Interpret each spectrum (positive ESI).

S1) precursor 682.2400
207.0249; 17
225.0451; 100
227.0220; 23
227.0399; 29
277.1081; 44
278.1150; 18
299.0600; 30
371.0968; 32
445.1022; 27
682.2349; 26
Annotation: Likely siloxane background ion. This scan alone may not settle the call. Retention 802 s.

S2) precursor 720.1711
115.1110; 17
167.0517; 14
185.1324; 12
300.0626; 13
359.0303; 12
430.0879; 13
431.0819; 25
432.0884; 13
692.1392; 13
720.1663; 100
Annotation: Losses from the precursor: C2H4 to 692.1392. No confident formula. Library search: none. Retention 799 s.

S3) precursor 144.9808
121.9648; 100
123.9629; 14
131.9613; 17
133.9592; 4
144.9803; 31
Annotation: Likely inorganic or metal-containing ion. This scan alone may not settle the call. Retention 807 s.

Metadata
Organism or sample type: Citrus sinensis
Mass spectrometer: maXis 4G
Study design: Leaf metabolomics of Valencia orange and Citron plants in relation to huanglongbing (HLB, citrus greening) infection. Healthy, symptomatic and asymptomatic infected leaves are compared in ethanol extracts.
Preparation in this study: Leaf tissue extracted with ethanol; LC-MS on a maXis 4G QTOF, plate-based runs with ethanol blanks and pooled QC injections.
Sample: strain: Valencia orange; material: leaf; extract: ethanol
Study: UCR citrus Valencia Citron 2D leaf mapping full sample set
